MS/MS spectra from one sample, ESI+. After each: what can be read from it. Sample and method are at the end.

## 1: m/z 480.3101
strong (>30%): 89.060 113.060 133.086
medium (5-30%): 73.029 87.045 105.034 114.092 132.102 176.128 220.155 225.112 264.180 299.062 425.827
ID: Fragments with one fitting formula: 132.102 C6H14NO2+, 114.092 C6H12NO+, 113.060 C6H9O2+, 89.060 C4H9O2+, 87.045 C4H7O2+, 73.029 C3H5O2+. No confident formula. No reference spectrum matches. tR 294 s.

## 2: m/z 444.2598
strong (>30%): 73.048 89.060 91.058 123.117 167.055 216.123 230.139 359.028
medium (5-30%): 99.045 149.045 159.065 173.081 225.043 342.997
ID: Fragments with one fitting formula: 123.117 C9H15+, 99.045 C5H7O2+, 89.060 C4H9O2+. No confident formula. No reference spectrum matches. tR 296 s.

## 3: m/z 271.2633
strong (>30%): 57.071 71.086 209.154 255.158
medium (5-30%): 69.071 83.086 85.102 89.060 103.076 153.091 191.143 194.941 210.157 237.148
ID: Fragments with one fitting formula: 103.076 C5H11O2+, 89.060 C4H9O2+, 85.102 C6H13+, 83.086 C6H11+, 71.086 C5H11+, 69.071 C5H9+. No confident formula. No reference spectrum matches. tR 296 s.

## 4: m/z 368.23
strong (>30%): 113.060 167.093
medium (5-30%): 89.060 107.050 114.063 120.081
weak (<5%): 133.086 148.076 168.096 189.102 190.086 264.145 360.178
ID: Fragments with one fitting formula: 120.081 C8H10N+, 113.060 C6H9O2+, 107.050 C7H7O+, 89.060 C4H9O2+. No confident formula. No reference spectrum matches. tR 296 s.

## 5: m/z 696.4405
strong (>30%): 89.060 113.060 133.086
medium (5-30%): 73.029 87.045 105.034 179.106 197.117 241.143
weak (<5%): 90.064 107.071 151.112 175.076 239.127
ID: Fragments with one fitting formula: 113.060 C6H9O2+, 89.060 C4H9O2+, 87.045 C4H7O2+, 73.029 C3H5O2+. No confident formula. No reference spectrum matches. tR 294 s.

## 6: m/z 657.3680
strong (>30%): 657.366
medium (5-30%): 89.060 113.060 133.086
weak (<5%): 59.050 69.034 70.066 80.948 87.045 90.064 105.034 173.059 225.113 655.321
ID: Fragments with one fitting formula: 113.060 C6H9O2+, 89.060 C4H9O2+, 87.045 C4H7O2+, 70.066 C4H8N+, 59.050 C3H7O+. No confident formula. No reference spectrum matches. tR 295 s.

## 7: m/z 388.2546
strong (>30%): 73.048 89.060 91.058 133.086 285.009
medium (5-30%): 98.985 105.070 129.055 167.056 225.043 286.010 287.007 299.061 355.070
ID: Fragments with one fitting formula: 129.055 C6H9O3+, 105.070 C8H9+, 89.060 C4H9O2+. No confident formula. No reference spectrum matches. tR 297 s.

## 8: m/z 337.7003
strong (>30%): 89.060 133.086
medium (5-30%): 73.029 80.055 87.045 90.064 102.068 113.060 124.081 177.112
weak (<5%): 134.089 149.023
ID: Fragments with one fitting formula: 113.060 C6H9O2+, 89.060 C4H9O2+, 87.045 C4H7O2+, 73.029 C3H5O2+. No confident formula. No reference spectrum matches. tR 296 s.

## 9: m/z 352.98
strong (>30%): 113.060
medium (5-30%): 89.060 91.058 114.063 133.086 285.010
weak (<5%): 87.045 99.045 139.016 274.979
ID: Fragments with one fitting formula: 113.060 C6H9O2+, 89.060 C4H9O2+. No confident formula. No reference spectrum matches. tR 293 s.

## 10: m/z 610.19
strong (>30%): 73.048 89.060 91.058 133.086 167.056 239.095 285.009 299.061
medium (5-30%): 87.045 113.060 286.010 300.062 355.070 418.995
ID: Fragments with one fitting formula: 113.060 C6H9O2+, 89.060 C4H9O2+, 87.045 C4H7O2+. No confident formula. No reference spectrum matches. tR 298 s.

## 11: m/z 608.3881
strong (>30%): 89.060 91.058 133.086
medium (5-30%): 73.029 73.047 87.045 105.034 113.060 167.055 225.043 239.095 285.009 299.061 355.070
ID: Fragments with one fitting formula: 113.060 C6H9O2+, 89.060 C4H9O2+, 87.045 C4H7O2+, 73.029 C3H5O2+. No confident formula. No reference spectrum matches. tR 300 s.

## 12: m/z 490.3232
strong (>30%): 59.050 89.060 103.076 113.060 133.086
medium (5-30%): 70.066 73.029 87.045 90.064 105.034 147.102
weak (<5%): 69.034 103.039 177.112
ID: Fragments with one fitting formula: 113.060 C6H9O2+, 103.076 C5H11O2+, 89.060 C4H9O2+, 87.045 C4H7O2+, 73.029 C3H5O2+, 70.066 C4H8N+, 59.050 C3H7O+. No confident formula. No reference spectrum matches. tR 294 s.

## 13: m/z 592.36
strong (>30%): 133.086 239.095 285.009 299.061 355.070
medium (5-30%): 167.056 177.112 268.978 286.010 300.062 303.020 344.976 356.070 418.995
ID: Likely siloxane background ion. Estimated probability 0.95. tR 298 s.

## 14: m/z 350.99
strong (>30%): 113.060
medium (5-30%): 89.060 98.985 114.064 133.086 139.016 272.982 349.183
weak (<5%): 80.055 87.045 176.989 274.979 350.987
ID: Fragments with one fitting formula: 113.060 C6H9O2+, 89.060 C4H9O2+. No confident formula. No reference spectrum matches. tR 297 s.

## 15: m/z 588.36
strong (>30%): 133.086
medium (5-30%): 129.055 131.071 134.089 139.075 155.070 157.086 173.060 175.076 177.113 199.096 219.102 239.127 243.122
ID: Fragments with one fitting formula: 131.071 C6H11O3+, 129.055 C6H9O3+. No confident formula. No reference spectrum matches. tR 299 s.

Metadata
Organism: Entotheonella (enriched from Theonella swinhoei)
Instrument: Q Exactive
Study design: Extracts of the marine sponge Theonella swinhoei (yellow chemotype) were compared with extracts of Entotheonella-enriched cell fractions obtained by differential centrifugation. The aim was to show which sponge natural products are associated with the Entotheonella symbiont.
Title: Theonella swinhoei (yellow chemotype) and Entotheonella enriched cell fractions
